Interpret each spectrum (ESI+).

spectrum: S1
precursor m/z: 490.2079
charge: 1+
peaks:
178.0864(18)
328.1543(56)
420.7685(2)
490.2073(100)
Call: Tentative composition C25H32NO9+. Estimated probability 0.60. It comes off at 3.1 min.
Peak assignments: 490.2073 = precursor | 328.1543 = C19H22NO4+ | 178.0864 = C10H12NO2+

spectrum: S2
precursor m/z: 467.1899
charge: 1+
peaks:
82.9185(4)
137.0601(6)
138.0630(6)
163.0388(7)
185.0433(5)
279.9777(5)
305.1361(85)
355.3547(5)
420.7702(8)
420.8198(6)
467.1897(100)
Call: Ion C21H32NaO10+, likely [M+Na]+ of C21H32O10; structure open. A better scan would help confirm this. Estimated probability 0.91. It comes off at 3.2 min.
Peak assignments: 467.1897 = precursor | 305.1361 = C15H22NaO5+ | 163.0388 = C9H7O3+ | 137.0601 = C8H9O2+

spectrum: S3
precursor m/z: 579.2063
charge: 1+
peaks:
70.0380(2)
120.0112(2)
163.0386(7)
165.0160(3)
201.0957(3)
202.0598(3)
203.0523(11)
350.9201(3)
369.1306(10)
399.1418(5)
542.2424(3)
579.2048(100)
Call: Tentative composition C26H36NaO13+. Estimated probability 0.86. It comes off at 3.3 min.
Peak assignments: 579.2048 = precursor | 399.1418 = C20H24NaO7+ | 369.1306 = C19H22NaO6+ | 203.0523 = C6H12NaO6+ | 202.0598 = C10H11NaO3+• | 165.0160 = C6H6NaO4+ | 163.0386 = C9H7O3+

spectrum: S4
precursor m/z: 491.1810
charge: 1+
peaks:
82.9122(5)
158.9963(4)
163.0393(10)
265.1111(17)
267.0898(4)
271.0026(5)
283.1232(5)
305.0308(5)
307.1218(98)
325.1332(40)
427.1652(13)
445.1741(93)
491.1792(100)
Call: Formula candidates: C27H27N2O7+ (score 0.90, explains 82%). The first would be C27H26N2O7 as [M+H]+. If C27H27N2O7+: fragments: 445.1741 C26H25N2O5+, 427.1652 C26H23N2O4+, 325.1332 C22H17N2O+, 307.1218 C22H15N2+, 283.1232 C20H15N2+, 163.0393 C9H7O3+. Neutral losses: CH2O2 + H2O to 427.1652. It comes off at 3.4 min.

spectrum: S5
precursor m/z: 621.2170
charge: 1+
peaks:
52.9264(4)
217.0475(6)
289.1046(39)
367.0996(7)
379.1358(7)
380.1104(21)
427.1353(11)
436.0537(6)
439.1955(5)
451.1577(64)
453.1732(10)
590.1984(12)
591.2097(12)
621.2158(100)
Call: Tentative composition C28H38NaO14+. A better scan would help confirm this. Estimated probability 0.80. It comes off at 3.4 min.
Peak assignments: 621.2158 = precursor | 590.1984 = C27H35NaO13+• | 453.1732 = C20H30NaO10+ | 451.1577 = C20H28NaO10+ | 427.1353 = C21H24NaO8+ | 380.1104 = C18H20O9+• | 379.1358 = C17H24NaO8+ | 367.0996 = C15H20NaO9+ | 289.1046 = C14H18NaO5+ | 217.0475 = C10H10NaO4+

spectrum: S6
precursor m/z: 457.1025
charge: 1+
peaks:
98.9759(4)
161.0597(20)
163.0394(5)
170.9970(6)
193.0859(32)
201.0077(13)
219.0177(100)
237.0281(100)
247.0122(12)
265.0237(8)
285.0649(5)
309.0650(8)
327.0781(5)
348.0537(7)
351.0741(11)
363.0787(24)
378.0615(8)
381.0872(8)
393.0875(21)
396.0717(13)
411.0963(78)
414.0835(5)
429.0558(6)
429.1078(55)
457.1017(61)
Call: Reads as metal adduct ion. Estimated probability 0.77. It comes off at 3.5 min.

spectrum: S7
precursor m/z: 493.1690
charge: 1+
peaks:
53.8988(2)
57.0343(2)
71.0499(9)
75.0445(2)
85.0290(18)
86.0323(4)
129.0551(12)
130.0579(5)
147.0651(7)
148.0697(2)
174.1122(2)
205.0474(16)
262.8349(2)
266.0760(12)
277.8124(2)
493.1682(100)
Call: Ion C22H30NaO11+, likely [M+Na]+ of C22H30O11; structure open. A better scan would help confirm this. Estimated probability 0.91. It comes off at 3.5 min.
Peak assignments: 493.1682 = precursor | 266.0760 = C11H15NaO6+• | 205.0474 = C9H10NaO4+ | 147.0651 = C6H11O4+ | 129.0551 = C6H9O3+ | 85.0290 = C4H5O2+ | 75.0445 = C3H7O2+ | 71.0499 = C4H7O+ | 57.0343 = C3H5O+
Structure candidates for C22H30O11 [M+Na]+, most likely first: COc1cc(C(O)C(CO)Oc2c(OC)cc(C(O)C(O)CO)cc2OC)cc(OC)c1O (in silico), p=16% | other, p=84%

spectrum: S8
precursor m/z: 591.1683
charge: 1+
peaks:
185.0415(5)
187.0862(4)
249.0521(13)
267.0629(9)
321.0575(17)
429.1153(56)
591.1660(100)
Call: Tentatively O=C(OCc1ccccc1)c1c(OC2OC(CO)C(O)C(O)C2O)cccc1OC1OC(CO)C(O)C(O)C1O or a related isomer (C26H32O14, [M+Na]+). Class: Organooxygen compounds. Estimated probability 0.51. It comes off at 3.6 min.
Peak assignments: 591.1660 = precursor | 429.1153 = C20H22NaO9+ | 321.0575 = C13H14NaO8+ | 267.0629 = C14H12NaO4+ | 249.0521 = C14H10NaO3+ | 185.0415 = C6H10NaO5+
Structure candidates for C26H32O14 [M+Na]+, most likely first: O=C(OCc1ccccc1)c1c(OC2OC(CO)C(O)C(O)C2O)cccc1OC1OC(CO)C(O)C(O)C1O, p=23% | O=C(OCc1ccccc1)c1cccc(OC2OC(CO)C(O)C(O)C2O)c1OC1OC(CO)C(O)C(O)C1O, p=11% | other, p=66%

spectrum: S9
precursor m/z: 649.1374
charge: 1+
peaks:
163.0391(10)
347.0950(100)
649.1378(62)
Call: Likely Quercetin-3,4'-O-di-beta-glucoside, O=c1c(OC2OC(CO)C(O)C(O)C2O)c(-c2ccc(OC3OC(CO)C(O)C(O)C3O)c(O)c2)oc2cc(O)cc(O)c12 or a close isomer (C27H30O17, [M+Na]+). Class: Flavonoids. A better scan would help confirm this. Estimated probability 0.75. It comes off at 3.7 min.
Peak assignments: 649.1378 = precursor | 347.0950 = C12H20NaO10+ | 163.0391 = C9H7O3+
Structure candidates for C27H30O17 [M+Na]+, most likely first: q-Gal-glu, O=c1c(OC2OC(CO)C(O)C(O)C2O)c(-c2ccc(O)c(O)c2)oc2cc(OC3OC(CO)C(O)C(O)C3O)cc(O)c12, p=8% | Quercetin 7,4'-diglucoside, O=c1c(O)c(-c2ccc(OC3OC(CO)C(O)C(O)C3O)c(O)c2)oc2cc(OC3OC(CO)C(O)C(O)C3O)cc(O)c12, p=3% | Linocinamarin, O=c1c(OC2OC(CO)C(O)C(O)C2O)c(-c2ccc(O)cc2)oc2c(OC3OC(CO)C(O)C(O)C3O)c(O)cc(O)c12, p=3% | Quercetin-3,4'-O-di-beta-glucoside, O=c1c(OC2OC(CO)C(O)C(O)C2O)c(-c2ccc(OC3OC(CO)C(O)C(O)C3O)c(O)c2)oc2cc(O)cc(O)c12, p=3% | other, p=83%

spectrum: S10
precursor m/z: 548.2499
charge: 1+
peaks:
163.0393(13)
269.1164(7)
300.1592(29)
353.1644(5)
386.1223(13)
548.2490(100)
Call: Formula candidates: C28H38NO10+ (score 0.59, explains 100%). If C28H38NO10+: peaks explained: 386.1223 C20H20NO7+, 300.1592 C18H22NO3+, 269.1164 C17H17O3+, 163.0393 C9H7O3+. It comes off at 3.7 min.

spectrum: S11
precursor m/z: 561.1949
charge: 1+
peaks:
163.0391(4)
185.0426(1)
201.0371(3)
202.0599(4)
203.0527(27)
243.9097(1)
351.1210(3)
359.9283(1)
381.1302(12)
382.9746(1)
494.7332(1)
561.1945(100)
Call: Tentatively Tanegoside (Not validated), COc1cc(C2OCC(C(OC3OC(CO)C(O)C(O)C3O)c3ccc(O)c(OC)c3)C2CO)ccc1O or a related isomer (C26H34O12, [M+Na]+). Estimated probability 0.52. It comes off at 3.7 min.
Peak assignments: 561.1945 = precursor | 381.1302 = C20H22NaO6+ | 351.1210 = C19H20NaO5+ | 203.0527 = C6H12NaO6+ | 202.0599 = C10H11NaO3+• | 201.0371 = C6H10NaO6+ | 185.0426 = C6H10NaO5+ | 163.0391 = C9H7O3+
Structure candidates for C26H34O12 [M+Na]+, most likely first: Tanegoside (Not validated), COc1cc(C2OCC(C(OC3OC(CO)C(O)C(O)C3O)c3ccc(O)c(OC)c3)C2CO)ccc1O, p=16% | other, p=84%

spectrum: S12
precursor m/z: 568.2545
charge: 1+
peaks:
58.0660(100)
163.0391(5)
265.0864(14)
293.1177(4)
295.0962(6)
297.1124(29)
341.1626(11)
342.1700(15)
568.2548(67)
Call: Formula candidates: C31H38NO9+ (score 0.65, explains 91%). If C31H38NO9+: fragments: 342.1700 C20H24NO4+, 297.1124 C18H17O4+, 295.0962 C18H15O4+, 293.1177 C19H17O3+, 265.0864 C17H13O3+, 163.0391 C9H7O3+, 58.0660 C3H8N+. It comes off at 3.8 min.

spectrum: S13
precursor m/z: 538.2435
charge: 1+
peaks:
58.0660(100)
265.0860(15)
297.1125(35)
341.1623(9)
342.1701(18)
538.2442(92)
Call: Formula candidates: C30H36NO8+ (score 0.88, explains 100%). If C30H36NO8+: peaks explained: 342.1701 C20H24NO4+, 297.1125 C18H17O4+, 265.0860 C17H13O3+, 58.0660 C3H8N+. It comes off at 3.8 min.

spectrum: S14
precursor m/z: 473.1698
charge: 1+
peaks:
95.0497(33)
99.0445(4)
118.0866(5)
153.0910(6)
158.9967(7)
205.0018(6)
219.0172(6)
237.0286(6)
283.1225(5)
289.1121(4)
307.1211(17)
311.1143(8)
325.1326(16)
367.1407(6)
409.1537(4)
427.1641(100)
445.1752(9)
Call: Formula candidates: C19H29N4O8S+ (score 0.18, explains 100%). Neutral losses: CH2O2 to 427.1641. Low-mass fragments fit 118.0866 C5H12NO2+, 95.0497 C6H7O+. It comes off at 3.9 min.

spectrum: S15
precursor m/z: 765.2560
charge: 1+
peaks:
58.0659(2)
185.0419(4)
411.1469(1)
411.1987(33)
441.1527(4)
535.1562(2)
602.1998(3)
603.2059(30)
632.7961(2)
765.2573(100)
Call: Tentatively Eleutheroside E, COc1cc(C2OCC3C(c4cc(OC)c(OC5OC(CO)C(O)C(O)C5O)c(OC)c4)OCC23)cc(OC)c1OC1OC(CO)C(O)C(O)C1O or a related isomer (C34H46O18, [M+Na]+). Estimated probability 0.68. It comes off at 4.0 min.
Peak assignments: 765.2573 = precursor | 603.2059 = C28H36NaO13+ | 441.1527 = C22H26NaO8+ | 411.1987 = C19H32NaO8+ | 411.1469 = C14H28NaO12+ | 185.0419 = C6H10NaO5+
Structure candidates for C34H46O18 [M+Na]+, most likely first: Eleutheroside E, COc1cc(C2OCC3C(c4cc(OC)c(OC5OC(CO)C(O)C(O)C5O)c(OC)c4)OCC23)cc(OC)c1OC1OC(CO)C(O)C(O)C1O, p=68% | COc1cc(C2OCC3C(c4ccc(OC)c(OC5OC(CO)C(O)C(O)C5O)c4OC)OCC23)cc(OC)c1OC1OC(CO)C(O)C(O)C1O, p=6% | COc1cc(C2OCC3C(c4cc(OC)c(OC5OC(OC)C(O)C(O)C5O)c(OC)c4)OCC23)cc(OC)c1OC1OC(CO)C(O)C(O)C1O, p=4% | COc1cc(C2OCC3C(c4cc(OC)c(OC5OC(CO)C(O)C(O)C5O)c(OC)c4)OCC23)cc(CO)c1OC1OC(CO)C(O)C(O)C1O, p=3% | other, p=19%

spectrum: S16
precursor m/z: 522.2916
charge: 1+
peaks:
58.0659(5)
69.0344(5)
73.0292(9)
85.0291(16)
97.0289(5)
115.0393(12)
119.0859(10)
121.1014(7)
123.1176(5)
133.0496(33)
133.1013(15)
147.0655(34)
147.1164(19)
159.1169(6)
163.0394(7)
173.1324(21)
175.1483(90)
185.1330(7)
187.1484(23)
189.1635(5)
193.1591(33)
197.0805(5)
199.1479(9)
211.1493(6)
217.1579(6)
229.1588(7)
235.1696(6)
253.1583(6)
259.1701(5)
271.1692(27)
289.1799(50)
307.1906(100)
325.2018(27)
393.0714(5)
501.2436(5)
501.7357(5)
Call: Ion C24H44NO11+, likely [M+NH4]+ of C24H40O11; structure open. Estimated probability 0.97. It comes off at 4.0 min.
Peak assignments: 325.2018 = C18H29O5+ | 271.1692 = C18H23O2+ | 259.1701 = C17H23O2+ | 253.1583 = C18H21O+ | 235.1696 = C15H23O2+ | 229.1588 = C16H21O+ | 217.1579 = C15H21O+ | 211.1493 = C16H19+ | 199.1479 = C15H19+ | 197.0805 = C10H13O4+ | 193.1591 = C13H21O+ | 185.1330 = C14H17+ | 175.1483 = C13H19+ | 163.0394 = C9H7O3+ | 147.0655 = C6H11O4+ | 133.0496 = C5H9O4+ | 123.1176 = C9H15+ | 119.0859 = C9H11+ | 115.0393 = C5H7O3+ | 97.0289 = C5H5O2+ | 85.0291 = C4H5O2+ | 73.0292 = C3H5O2+ | 69.0344 = C4H5O+

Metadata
Source: Jeffersonia diphylla
Mass spectrometer: Orbitrap Fusion
This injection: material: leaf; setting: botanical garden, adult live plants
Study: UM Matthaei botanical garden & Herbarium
